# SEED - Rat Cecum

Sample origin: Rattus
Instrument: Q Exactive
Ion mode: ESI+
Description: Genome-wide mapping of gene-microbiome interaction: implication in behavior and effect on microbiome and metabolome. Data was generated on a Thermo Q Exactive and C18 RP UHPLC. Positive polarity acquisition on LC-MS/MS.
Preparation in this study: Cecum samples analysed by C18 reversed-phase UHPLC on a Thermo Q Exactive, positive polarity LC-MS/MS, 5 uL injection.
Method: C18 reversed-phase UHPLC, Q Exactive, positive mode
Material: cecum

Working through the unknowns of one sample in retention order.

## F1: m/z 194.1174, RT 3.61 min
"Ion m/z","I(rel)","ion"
"194.1173","100.0","C11H16NO2+ precursor"
"136.0474","5.5",""
"135.0439","61.6","C8H7O2+ (loss of C3H9N)"
"112.9788","2.9",""
"111.9686","2.0",""
"107.0490","2.4",""
"71.9521","9.3",""
"58.0656","17.6","C3H8N+"
ID: Likely formula C11H16NO2 ([M]+, ion C11H16NO2+).
Chance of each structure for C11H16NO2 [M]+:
(4-carboxyphenyl)methyl-trimethylazanium, C[N+](C)(C)Cc1ccc(C(=O)O)cc1: 48%
(3-carboxyphenyl)methyl-trimethylazanium, C[N+](C)(C)Cc1cccc(C(=O)O)c1: 3%
not listed: 49%

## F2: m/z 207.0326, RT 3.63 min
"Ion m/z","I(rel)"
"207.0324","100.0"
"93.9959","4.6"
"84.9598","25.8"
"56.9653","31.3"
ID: Likely inorganic or metal-containing ion. This scan alone may not settle the call.

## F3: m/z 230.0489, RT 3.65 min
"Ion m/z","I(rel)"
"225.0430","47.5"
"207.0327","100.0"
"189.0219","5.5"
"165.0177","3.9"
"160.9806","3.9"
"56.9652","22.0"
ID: Likely siloxane background ion.

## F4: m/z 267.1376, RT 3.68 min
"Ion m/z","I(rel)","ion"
"267.1383","28.9","C18H19O2+ precursor"
"251.2962","4.1",""
"198.8752","3.7",""
"173.0951","4.0","C12H13O+ (loss of C6H6O)"
"159.0808","8.9","C11H11O+"
"147.0812","7.3","C10H11O+"
"144.8892","4.2",""
"133.0650","34.5","C9H9O+"
"121.0649","4.9","C8H9O+"
"107.0492","100.0","C7H7O+"
ID: Likely formula C18H18O2 ([M+H]+, ion C18H19O2+).
Chance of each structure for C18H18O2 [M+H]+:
4b,5,6,10b,11,12-hexahydrochrysene-2,8-diol, Oc1ccc2c(c1)CCC1c3ccc(O)cc3CCC21: 8%
Oc1ccc2c(c1)CCC1(C2)Cc2ccc(O)cc2C1: 5%
Oc1ccc2c(c1)CC1(CC2)Cc2ccc(O)cc2C1: 4%
not listed: 83%

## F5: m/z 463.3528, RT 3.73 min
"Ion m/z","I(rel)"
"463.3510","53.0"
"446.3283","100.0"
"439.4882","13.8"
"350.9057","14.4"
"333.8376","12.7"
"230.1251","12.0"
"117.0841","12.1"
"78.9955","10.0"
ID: Ion formula probably C27H47N2O4+.

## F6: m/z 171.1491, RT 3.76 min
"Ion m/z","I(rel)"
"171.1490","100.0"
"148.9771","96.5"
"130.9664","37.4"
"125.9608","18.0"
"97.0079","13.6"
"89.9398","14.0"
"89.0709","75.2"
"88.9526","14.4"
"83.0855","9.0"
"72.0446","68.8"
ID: Ion formula probably C9H19N2O+.

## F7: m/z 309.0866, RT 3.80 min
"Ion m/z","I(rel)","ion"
"309.0868","98.1","C17H13N2O4+ precursor"
"297.3584","4.7",""
"281.0915","51.5","C16H13N2O3+ (loss of CO)"
"264.0838","5.4",""
"263.0812","100.0","C16H11N2O2+ (loss of CH2O2)"
"132.8389","4.2",""
"88.8893","3.7",""
ID: [M+H]+ of C17H12N2O4, probably Flazin, O=C(O)c1cc2c([nH]c3ccccc32)c(-c2ccc(CO)o2)n1.
Chance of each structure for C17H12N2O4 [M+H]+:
Flazin, O=C(O)c1cc2c([nH]c3ccccc32)c(-c2ccc(CO)o2)n1: 75%
not listed: 25%

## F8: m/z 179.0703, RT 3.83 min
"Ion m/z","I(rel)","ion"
"156.9693","5.1",""
"155.9748","5.1",""
"148.0474","5.4",""
"147.0439","100.0","C9H7O2+ coumaroyl acylium"
"134.0124","10.3",""
"119.0491","28.0","C8H7O+ (piece *C=Cc1ccc(O)cc1)"
"116.0019","13.9",""
"97.9914","12.6",""
"91.0543","9.1","C7H7+ benzyl/tropylium"
"56.9652","34.3",""
ID: [M+H]+ of C10H10O3, probably Methyl 4-hydroxycinnamate, COC(=O)C=Cc1ccc(O)cc1. Class: Cinnamic acids and derivatives.
Chance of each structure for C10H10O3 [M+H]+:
Methyl 4-hydroxycinnamate, COC(=O)C=Cc1ccc(O)cc1: 72%
not listed: 28%

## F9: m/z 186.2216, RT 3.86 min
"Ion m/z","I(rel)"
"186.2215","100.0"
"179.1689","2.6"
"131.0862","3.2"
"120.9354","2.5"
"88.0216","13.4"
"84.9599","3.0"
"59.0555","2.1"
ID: Ion formula probably C12H28N+.

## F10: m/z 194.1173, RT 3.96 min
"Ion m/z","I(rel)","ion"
"194.1175","100.0","C11H16NO2+ precursor"
"135.0440","67.4","C8H7O2+ (loss of C3H9N)"
"130.9889","8.4",""
"112.9783","6.0",""
"111.9682","6.2",""
"107.0490","2.2",""
"71.9521","16.9",""
"58.0655","20.1","C3H8N+"
ID: Likely formula C11H16NO2 ([M]+, ion C11H16NO2+).
Chance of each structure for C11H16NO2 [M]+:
(4-carboxyphenyl)methyl-trimethylazanium, C[N+](C)(C)Cc1ccc(C(=O)O)cc1: 48%
(3-carboxyphenyl)methyl-trimethylazanium, C[N+](C)(C)Cc1cccc(C(=O)O)c1: 3%
not listed: 49%

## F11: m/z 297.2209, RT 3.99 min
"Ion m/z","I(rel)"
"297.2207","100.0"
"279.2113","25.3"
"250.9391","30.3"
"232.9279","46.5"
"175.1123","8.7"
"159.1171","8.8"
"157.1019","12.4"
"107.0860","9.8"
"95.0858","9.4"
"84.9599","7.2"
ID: Ion formula probably C21H29O+. This scan alone may not settle the call.

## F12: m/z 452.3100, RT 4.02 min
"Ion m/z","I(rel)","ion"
"452.3111","100.0","C24H42N3O5+ precursor"
"268.2950","8.3",""
"245.1587","8.0",""
"156.0770","35.2","C6H10N3O2+"
"110.0710","80.2","C5H8N3+"
ID: Likely formula C24H41N3O5 ([M+H]+, ion C24H42N3O5+). This scan alone may not settle the call.

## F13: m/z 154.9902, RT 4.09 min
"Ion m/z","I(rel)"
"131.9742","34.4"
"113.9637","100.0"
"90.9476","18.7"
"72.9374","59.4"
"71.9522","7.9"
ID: Likely inorganic or metal-containing ion.

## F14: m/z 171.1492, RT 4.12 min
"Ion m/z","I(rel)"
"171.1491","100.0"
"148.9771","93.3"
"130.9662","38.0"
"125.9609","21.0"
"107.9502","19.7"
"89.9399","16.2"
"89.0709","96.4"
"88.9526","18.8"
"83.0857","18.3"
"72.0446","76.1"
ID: Tentatively 3-Cyclohexyl-1,1-dimethylurea, CN(C)C(=O)NC1CCCCC1 (C9H18N2O, [M+H]+).

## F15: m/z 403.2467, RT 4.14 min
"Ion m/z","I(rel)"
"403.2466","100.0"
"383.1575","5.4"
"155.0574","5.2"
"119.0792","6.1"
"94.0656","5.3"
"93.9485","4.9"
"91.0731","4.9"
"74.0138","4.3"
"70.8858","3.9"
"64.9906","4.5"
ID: Composition C24H35O5+; not identified further. This scan alone may not settle the call.

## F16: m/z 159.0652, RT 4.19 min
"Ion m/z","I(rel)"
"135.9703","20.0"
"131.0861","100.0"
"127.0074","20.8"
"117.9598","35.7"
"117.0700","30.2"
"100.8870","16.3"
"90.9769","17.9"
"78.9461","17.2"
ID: Ion formula probably C7H11O4+. This scan alone may not settle the call.

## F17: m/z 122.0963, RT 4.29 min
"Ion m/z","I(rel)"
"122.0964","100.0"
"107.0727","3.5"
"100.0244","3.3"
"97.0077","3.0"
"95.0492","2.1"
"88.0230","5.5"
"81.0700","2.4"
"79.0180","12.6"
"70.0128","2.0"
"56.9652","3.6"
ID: Likely formula C8H11N ([M+H]+, ion C8H12N+).

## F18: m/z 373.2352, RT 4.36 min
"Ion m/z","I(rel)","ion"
"373.2345","39.2","C21H34NaO4+ precursor"
"356.2649","12.4",""
"355.2630","100.0",""
"213.1632","14.6","C16H21+"
"199.1475","13.0","C15H19+"
"161.1325","13.0","C12H17+"
"159.1168","23.3","C12H15+"
"147.1168","12.3","C11H15+"
"93.0699","11.3","C7H9+"
"81.0701","19.1","C6H9+"
ID: Ion formula probably C21H34NaO4+. This scan alone may not settle the call.

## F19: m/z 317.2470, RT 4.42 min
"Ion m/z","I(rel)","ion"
"317.2471","100.0","C21H33O2+ precursor"
"281.2255","11.9","C21H29+ (loss of 2 H2O)"
"217.7529","5.2",""
"211.1474","7.0",""
"157.1575","5.5",""
"149.1323","22.9","C11H17+"
"135.1165","13.0","C10H15+"
"109.1013","5.4","C8H13+"
"67.0541","5.0","C5H7+"
ID: Likely formula C21H32O2 ([M+H]+, ion C21H33O2+).
Chance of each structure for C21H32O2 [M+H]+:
3-Ethynyl-5alpha-androstane-3beta,17beta-diol, C#CC1(O)CCC2(C)C(CCC3C4CCC(O)C4(C)CCC32)C1: 30%
CC=CC12CCC(O)CC1=CCC1C2CCC2(C)C(O)CCC12: 24%
C=CC12CCC(O)CC1=CCC1C2CCC2(C)C1CCC2(C)O: 9%
C=C1CCCC2C1(C)CCC(C)C2(C)CCC1=CCC(=O)OC1: 4%
not listed: 33%

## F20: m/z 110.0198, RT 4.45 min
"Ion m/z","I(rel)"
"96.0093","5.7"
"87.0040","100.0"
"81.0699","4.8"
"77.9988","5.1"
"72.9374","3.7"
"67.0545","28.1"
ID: Likely magnesium adduct ion: MgC2H4N3O+. This scan alone may not settle the call.

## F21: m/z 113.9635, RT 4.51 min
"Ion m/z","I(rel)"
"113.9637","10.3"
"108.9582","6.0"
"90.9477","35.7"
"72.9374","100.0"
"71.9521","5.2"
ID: Likely inorganic or metal-containing ion.

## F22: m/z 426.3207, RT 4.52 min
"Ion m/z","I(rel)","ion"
"373.2743","30.1","C24H37O3+ (loss of 2 H2O + NH3)"
"356.2669","16.6",""
"355.2628","100.0","C24H35O2+ (loss of H9NO3)"
"337.2522","25.0","C24H33O+ (loss of H11NO4)"
"173.1319","14.3","C13H17+"
"161.1325","20.0","C12H17+"
"159.1168","22.7","C12H15+"
"149.1323","14.6","C11H17+"
"107.0857","16.2","C8H11+"
"81.0699","9.0","C6H9+"
ID: [M+NH4]+ of C24H40O5, probably Muricholic acid, CC(CCC(=O)O)C1CCC2C3C(O)C(O)C4CC(O)CCC4(C)C3CCC12C. Class: Steroids and steroid derivatives.
Chance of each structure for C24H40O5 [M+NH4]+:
Muricholic acid, CC(CCC(=O)O)C1CCC2C3C(O)C(O)C4CC(O)CCC4(C)C3CCC12C: 72%
CC(CCC(=O)O)C1CCC2C3C(O)CC4CC(O)CCC4(C)C3C(O)CC12C: 5%
not listed: 23%

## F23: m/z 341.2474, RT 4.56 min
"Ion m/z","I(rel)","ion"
"341.2472","100.0","C23H33O2+ precursor"
"281.2256","15.6","C21H29+ (loss of C2H4O2)"
"213.1635","17.3","C16H21+"
"171.1169","23.1","C13H15+"
"159.1168","9.0","C12H15+"
"147.1175","6.2","C11H15+"
"145.1010","7.4","C11H13+"
"119.0856","6.3","C9H11+"
"107.0857","9.7","C8H11+"
"93.0697","5.9","C7H9+"
ID: Likely formula C23H36O4 ([M+H-2H2O]+, ion C23H33O2+). Class: Steroids and steroid derivatives.
Chance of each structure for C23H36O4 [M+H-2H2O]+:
CC(CC(=O)O)C1CCC2C3C=CC4CC(O)CCC4(C)C3CC(O)C12C: 8%
CC(CC(=O)O)C1C=CC2C3C(O)CC4CC(O)CCC4(C)C3CCC12C (in silico): 5%
not listed: 87%

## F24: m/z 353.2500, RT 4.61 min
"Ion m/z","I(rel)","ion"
"353.2481","100.0","C24H33O2+ precursor"
"335.2361","41.5","C24H31O+ (loss of H2O)"
"317.2263","23.5","C24H29+ (loss of 2 H2O)"
"297.1852","22.9","C20H25O2+ (loss of C4H8)"
"285.1848","16.7","C19H25O2+ (loss of C5H8)"
"271.1689","49.1","C18H23O2+ (loss of C6H10)"
"253.1585","35.3","C18H21O+"
"245.1537","16.0","C16H21O2+"
"235.1479","39.1","C18H19+"
"225.1637","17.8","C17H21+"
ID: Ion formula probably C24H33O2+.

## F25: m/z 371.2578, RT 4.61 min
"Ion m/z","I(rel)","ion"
"371.2576","100.0","C24H35O3+ precursor"
"354.2504","10.0",""
"353.2477","69.4","C24H33O2+ (loss of H2O)"
"336.2422","7.7",""
"335.2350","46.3",""
"317.2267","7.8","C24H29+ (loss of 3 H2O)"
"157.1012","8.6","C12H13+"
"131.0860","7.4","C10H11+"
"105.0698","7.8","C8H9+"
"93.0698","7.1","C7H9+"
ID: Tentatively 3-oxochola-4,6-dien-24-oate, CC(CCC(=O)O)C1CCC2C3C=CC4=CC(=O)CCC4(C)C3CCC12C (C24H34O3, [M+H]+). Class: Steroids and steroid derivatives.
Chance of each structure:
3-oxochola-4,6-dien-24-oate, CC(CCC(=O)O)C1CCC2C3C=CC4=CC(=O)CCC4(C)C3CCC12C as [M+H]+: 61%
CC12CCC(O)C=C1C1CC1C1C2CCC2(C)C1C1CC1C21CCC(O)O1 as [M+H]+: 6%
3,7-Diketocholanic acid, CC(CCC(=O)O)C1CCC2C3C(=O)CC4CC(=O)CCC4(C)C3CCC12C as [M+H-H2O]+: 5%
3,6-Diketocholanic acid, CC(CCC(=O)O)C1CCC2C3CC(=O)C4CC(=O)CCC4(C)C3CCC12C as [M+H-H2O]+: 5%
CC(CCC(=O)O)C1CCC2C3C=CC4=CC5CC(O5)C4(C)C3CCC12C as [M+H]+: 5%
not listed: 18%

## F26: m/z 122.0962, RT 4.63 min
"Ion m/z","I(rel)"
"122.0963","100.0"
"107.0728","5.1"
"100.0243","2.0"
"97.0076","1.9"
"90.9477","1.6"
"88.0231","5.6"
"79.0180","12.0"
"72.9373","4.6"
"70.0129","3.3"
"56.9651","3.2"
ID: Composition C8H12N+; not identified further. This scan alone may not settle the call.

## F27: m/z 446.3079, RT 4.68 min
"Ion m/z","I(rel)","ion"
"446.3077","24.2","C27H44NO2S+ precursor"
"428.2988","6.6","C27H42NOS+ (loss of H2O)"
"337.2493","7.5",""
"218.1633","4.6",""
"202.2239","5.0",""
"161.1323","6.7","C12H17+"
"118.9573","5.0",""
"92.0528","22.3","C3H10NS+"
"81.0699","4.1","C6H9+"
"75.0265","100.0","C3H7S+"
ID: Ion formula probably C27H44NO2S+.
Chance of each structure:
CSCCNC(=O)CCC(C)C1CCC2C3C(O)C(O)C4CC(O)CCC4(C)C3CCC12C as [M+H-2H2O]+: 17%
CSCCNC(=O)CCC(C)C1CCC2C3C(O)CC4CC(=O)CCC4(C)C3CCC12C as [M+H-H2O]+ (in silico): 6%
not listed: 77%

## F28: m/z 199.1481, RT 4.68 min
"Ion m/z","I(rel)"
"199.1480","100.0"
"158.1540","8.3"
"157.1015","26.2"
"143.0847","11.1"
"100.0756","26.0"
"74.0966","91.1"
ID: Composition C15H19+; not identified further. This scan alone may not settle the call.

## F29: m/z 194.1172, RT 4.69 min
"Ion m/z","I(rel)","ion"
"194.1173","100.0","C11H16NO2+ precursor"
"175.1483","6.1",""
"135.0439","66.1","C8H7O2+ (loss of C3H9N)"
"133.1005","2.7","C10H13+ (loss of CH3NO2)"
"130.9889","4.7",""
"112.9782","2.7",""
"111.9683","5.7",""
"71.9520","10.8",""
"58.0655","20.3","C3H8N+"
"57.0703","4.4","C4H9+"
ID: Likely formula C11H16NO2 ([M]+, ion C11H16NO2+).
Chance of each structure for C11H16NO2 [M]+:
(4-carboxyphenyl)methyl-trimethylazanium, C[N+](C)(C)Cc1ccc(C(=O)O)cc1: 48%
(3-carboxyphenyl)methyl-trimethylazanium, C[N+](C)(C)Cc1cccc(C(=O)O)c1: 3%
not listed: 49%

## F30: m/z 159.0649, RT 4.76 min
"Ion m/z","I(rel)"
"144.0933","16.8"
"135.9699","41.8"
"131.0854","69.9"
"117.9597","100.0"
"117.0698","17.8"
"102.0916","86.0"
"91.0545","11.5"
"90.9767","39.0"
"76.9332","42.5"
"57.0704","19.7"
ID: Likely inorganic or metal-containing ion. This scan alone may not settle the call.
